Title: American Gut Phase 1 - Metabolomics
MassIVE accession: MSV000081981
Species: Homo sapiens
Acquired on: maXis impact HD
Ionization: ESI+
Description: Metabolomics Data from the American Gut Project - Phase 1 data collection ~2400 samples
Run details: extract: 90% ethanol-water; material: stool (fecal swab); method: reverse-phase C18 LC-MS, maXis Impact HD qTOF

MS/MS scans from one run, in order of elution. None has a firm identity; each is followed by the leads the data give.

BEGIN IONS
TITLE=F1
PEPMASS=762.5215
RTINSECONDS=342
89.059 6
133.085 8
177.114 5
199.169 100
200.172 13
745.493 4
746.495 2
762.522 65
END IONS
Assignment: [M+NH4]+ of C36H72O15, probably CCCCCCCCCC(=O)OCCOCCOCCOCCOCCOCCOCCOCCOCCOCCOCCOCCOCCO. Class: Fatty Acyls.
Annotated peaks: m/z 89.059 C4H9O2+; m/z 133.085 C6H13O3+; m/z 199.169 C12H23O2+; m/z 762.522 C36H76NO15+ (precursor)
Structure candidates for C36H72O15 [M+NH4]+, most likely first: CCCCCCCCCC(=O)OCCOCCOCCOCCOCCOCCOCCOCCOCCOCCOCCOCCOCCO, p=0.73; something else, p=0.27

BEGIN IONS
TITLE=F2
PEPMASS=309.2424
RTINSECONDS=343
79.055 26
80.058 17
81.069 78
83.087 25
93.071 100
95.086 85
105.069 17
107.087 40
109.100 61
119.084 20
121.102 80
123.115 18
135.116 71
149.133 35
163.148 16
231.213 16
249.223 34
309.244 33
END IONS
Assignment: The ion is C19H33O3+.
Annotated peaks: m/z 79.055 C6H7+; m/z 81.069 C6H9+; m/z 95.086 C7H11+; m/z 105.069 C8H9+; m/z 121.102 C9H13+; m/z 135.116 C10H15+; m/z 163.148 C12H19+; m/z 249.223 C17H29O+ loss of C2H4O2; m/z 309.244 C19H33O3+ (precursor)

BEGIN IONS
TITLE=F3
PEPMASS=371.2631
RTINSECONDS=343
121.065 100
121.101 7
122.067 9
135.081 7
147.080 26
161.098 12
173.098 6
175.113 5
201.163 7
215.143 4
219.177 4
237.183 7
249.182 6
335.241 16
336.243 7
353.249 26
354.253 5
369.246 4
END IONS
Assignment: Mass differences fit 2 H2O to 335.241. Fragments with one fitting formula: 135.081 C9H11O+, 121.101 C9H13+, 121.065 C8H9O+. Formula candidates: C21H39O3S+, score 0.09. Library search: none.

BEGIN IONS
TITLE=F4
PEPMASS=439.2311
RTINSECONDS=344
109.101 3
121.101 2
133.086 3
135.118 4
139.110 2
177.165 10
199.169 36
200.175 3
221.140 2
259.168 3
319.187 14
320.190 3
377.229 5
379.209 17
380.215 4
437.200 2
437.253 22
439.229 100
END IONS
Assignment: Ion C21H36NaO8+, likely [M+Na]+ of C21H36O8; structure open.
Annotated peaks: m/z 109.101 C8H13+; m/z 121.101 C9H13+; m/z 133.086 C6H13O3+; m/z 139.110 C7H16NaO+; m/z 199.169 C12H23O2+; m/z 259.168 C15H24NaO2+; m/z 319.187 C17H28NaO4+; m/z 377.229 C20H34NaO5+ loss of CH2O3; m/z 379.209 C19H32NaO6+ loss of C2H4O2; m/z 439.229 C21H36NaO8+ (precursor)
Structure candidates for C21H36O8 [M+Na]+, most likely first: [(2S,3S,4R)-2,3,4-triacetyloxytridecyl] acetate, CCCCCCCCCC(OC(C)=O)C(OC(C)=O)C(COC(C)=O)OC(C)=O, p=0.16; [7-acetyloxy-4,4-bis(3-acetyloxypropyl)heptyl] acetate, CC(=O)OCCCC(CCCOC(C)=O)(CCCOC(C)=O)CCCOC(C)=O, p=0.09; something else, p=0.75

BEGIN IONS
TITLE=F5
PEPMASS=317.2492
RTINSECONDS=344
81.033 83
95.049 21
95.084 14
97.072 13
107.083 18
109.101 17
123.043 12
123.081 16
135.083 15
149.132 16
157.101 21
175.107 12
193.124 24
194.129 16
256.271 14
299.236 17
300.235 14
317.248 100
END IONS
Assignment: Ion formula probably C21H33O2+.
Annotated peaks: m/z 81.033 C5H5O+; m/z 95.049 C6H7O+; m/z 109.101 C8H13+; m/z 123.043 C7H7O2+; m/z 123.081 C8H11O+; m/z 149.132 C11H17+; m/z 157.101 C12H13+; m/z 194.129 C12H18O2+•; m/z 299.236 C21H31O+ loss of H2O; m/z 317.248 C21H33O2+ (precursor)

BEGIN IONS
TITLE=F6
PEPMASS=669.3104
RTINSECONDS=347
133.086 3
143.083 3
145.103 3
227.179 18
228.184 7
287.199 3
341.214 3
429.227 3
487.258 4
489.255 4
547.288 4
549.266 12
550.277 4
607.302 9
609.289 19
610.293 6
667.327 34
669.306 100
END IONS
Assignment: Ion formula probably C31H50NaO14+.
Annotated peaks: m/z 133.086 C6H13O3+; m/z 227.179 C17H23+; m/z 489.255 C20H41O13+; m/z 669.306 C31H50NaO14+ (precursor)

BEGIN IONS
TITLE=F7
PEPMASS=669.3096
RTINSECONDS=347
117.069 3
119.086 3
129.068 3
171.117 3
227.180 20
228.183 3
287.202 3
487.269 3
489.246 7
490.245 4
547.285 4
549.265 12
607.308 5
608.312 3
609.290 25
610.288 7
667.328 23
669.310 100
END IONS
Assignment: Ion formula probably C31H50NaO14+.
Annotated peaks: m/z 117.069 C9H9+; m/z 119.086 C9H11+; m/z 171.117 C13H15+; m/z 227.180 C17H23+; m/z 287.202 C19H27O2+; m/z 489.246 C25H38NaO8+; m/z 547.285 C28H44NaO9+; m/z 549.265 C27H42NaO10+; m/z 607.308 C30H48NaO11+ loss of CH2O3; m/z 669.310 C31H50NaO14+ (precursor)

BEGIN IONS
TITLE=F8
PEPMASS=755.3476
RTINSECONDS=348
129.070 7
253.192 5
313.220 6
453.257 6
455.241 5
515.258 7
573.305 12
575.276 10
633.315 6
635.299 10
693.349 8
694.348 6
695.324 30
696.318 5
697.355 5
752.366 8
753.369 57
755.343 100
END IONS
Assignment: Ion formula probably C35H56NaO16+. This ion alone may not settle the call.

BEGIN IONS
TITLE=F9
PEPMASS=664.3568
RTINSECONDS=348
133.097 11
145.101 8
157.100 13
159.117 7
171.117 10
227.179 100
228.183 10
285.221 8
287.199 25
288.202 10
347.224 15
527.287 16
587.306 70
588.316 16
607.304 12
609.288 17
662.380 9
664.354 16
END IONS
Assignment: Ion formula probably C31H54NO14+. This ion alone may not settle the call.
Annotated peaks: m/z 145.101 C11H13+; m/z 159.117 C12H15+; m/z 171.117 C13H15+; m/z 227.179 C17H23+; m/z 285.221 C20H29O+; m/z 287.199 C19H27O2+; m/z 347.224 C24H29NO+•; m/z 527.287 C27H43O10+; m/z 587.306 C29H47O12+ loss of C2H7NO2; m/z 588.316 C29H48O12+•; m/z 664.354 C31H54NO14+ (precursor)

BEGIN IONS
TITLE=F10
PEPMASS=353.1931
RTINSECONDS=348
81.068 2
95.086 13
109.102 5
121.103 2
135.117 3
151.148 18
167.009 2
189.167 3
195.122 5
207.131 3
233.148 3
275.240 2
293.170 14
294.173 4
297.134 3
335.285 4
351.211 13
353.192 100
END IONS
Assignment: Ion formula probably C17H30NaO6+.

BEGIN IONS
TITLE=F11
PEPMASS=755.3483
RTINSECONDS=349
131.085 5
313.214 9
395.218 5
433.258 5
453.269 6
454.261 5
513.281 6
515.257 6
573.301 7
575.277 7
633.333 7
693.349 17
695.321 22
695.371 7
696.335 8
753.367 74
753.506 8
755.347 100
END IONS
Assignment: Fragments with one fitting formula: 131.085 C10H11+. No confident formula. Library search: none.

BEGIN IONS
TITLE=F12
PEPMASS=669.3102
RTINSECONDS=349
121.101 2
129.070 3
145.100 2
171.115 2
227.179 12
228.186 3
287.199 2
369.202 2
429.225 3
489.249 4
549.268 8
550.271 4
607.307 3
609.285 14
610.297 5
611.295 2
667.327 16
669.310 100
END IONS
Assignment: Ion formula probably C31H50NaO14+.
Annotated peaks: m/z 121.101 C9H13+; m/z 129.070 C10H9+; m/z 145.100 C11H13+; m/z 227.179 C17H23+; m/z 228.186 C17H24+•; m/z 369.202 C21H30NaO4+; m/z 429.225 C23H34NaO6+; m/z 489.249 C25H38NaO8+; m/z 607.307 C30H48NaO11+ loss of CH2O3; m/z 609.285 C29H46NaO12+ loss of C2H4O2; m/z 669.310 C31H50NaO14+ (precursor)

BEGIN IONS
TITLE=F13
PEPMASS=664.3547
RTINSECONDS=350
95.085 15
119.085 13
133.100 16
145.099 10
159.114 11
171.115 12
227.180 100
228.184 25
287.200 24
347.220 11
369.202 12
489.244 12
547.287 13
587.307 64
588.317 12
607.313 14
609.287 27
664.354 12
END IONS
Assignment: Ion formula probably C31H54NO14+. This ion alone may not settle the call.
Annotated peaks: m/z 95.085 C7H11+; m/z 119.085 C9H11+; m/z 227.180 C17H23+; m/z 287.200 C19H27O2+; m/z 347.220 C21H31O4+; m/z 547.287 C30H43O9+; m/z 587.307 C29H47O12+ loss of C2H7NO2; m/z 588.317 C29H48O12+•; m/z 664.354 C31H54NO14+ (precursor)

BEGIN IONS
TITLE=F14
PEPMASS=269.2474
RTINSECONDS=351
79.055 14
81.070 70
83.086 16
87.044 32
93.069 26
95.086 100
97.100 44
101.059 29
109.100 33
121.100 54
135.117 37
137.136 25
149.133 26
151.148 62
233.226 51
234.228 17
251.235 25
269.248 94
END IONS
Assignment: The ion is C17H33O2+. A better scan would help confirm this.
Annotated peaks: m/z 79.055 C6H7+; m/z 81.070 C6H9+; m/z 83.086 C6H11+; m/z 87.044 C4H7O2+; m/z 93.069 C7H9+; m/z 95.086 C7H11+; m/z 97.100 C7H13+; m/z 101.059 C5H9O2+; m/z 109.100 C8H13+; m/z 121.100 C9H13+; m/z 135.117 C10H15+; m/z 151.148 C11H19+; m/z 233.226 C17H29+ loss of 2 H2O; m/z 251.235 C17H31O+ loss of H2O; m/z 269.248 C17H33O2+ (precursor)

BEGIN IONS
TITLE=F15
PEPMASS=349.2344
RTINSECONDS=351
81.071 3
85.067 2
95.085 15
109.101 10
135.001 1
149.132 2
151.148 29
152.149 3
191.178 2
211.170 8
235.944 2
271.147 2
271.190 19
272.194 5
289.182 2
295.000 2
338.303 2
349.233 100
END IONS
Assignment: Ion C19H34NaO4+, likely [M+Na]+ of C19H34O4; structure open. Class: Fatty Acyls. This ion alone may not settle the call.
Annotated peaks: m/z 95.085 C7H11+; m/z 109.101 C8H13+; m/z 149.132 C11H17+; m/z 151.148 C11H19+; m/z 191.178 C14H23+; m/z 211.170 C13H23O2+; m/z 271.190 C15H27O4+ loss of C4H7Na; m/z 349.233 C19H34NaO4+ (precursor)
